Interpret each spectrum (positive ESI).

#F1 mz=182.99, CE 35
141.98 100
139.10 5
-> Likely inorganic or metal-containing ion. Elutes at 157 s.

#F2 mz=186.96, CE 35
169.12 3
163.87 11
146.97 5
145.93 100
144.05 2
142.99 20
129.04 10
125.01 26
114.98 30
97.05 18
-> Likely inorganic or metal-containing ion. Elutes at 158 s.

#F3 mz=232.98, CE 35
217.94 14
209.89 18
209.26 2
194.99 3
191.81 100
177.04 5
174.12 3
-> Likely inorganic or metal-containing ion. Elutes at 159 s.

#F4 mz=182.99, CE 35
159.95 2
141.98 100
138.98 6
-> Likely inorganic or metal-containing ion. Elutes at 160 s.

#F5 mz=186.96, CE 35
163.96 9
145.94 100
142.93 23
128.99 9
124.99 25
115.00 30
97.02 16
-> Likely inorganic or metal-containing ion. Elutes at 161 s.

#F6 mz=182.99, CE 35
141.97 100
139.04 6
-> Likely inorganic or metal-containing ion. Elutes at 162 s.

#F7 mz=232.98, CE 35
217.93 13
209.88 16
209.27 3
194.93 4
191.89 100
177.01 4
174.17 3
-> Likely inorganic or metal-containing ion. A better scan would help confirm this. Elutes at 162 s.

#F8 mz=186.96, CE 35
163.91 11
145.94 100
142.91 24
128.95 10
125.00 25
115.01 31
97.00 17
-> Likely inorganic or metal-containing ion. A better scan would help confirm this. Elutes at 164 s.

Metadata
Listed for the study as a whole: Physcomitrium patens, blank sample
Instrument: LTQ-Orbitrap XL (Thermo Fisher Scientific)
Sample: treatment: 18O treatment; tissue: gametophore; strain: Gransden
Dataset: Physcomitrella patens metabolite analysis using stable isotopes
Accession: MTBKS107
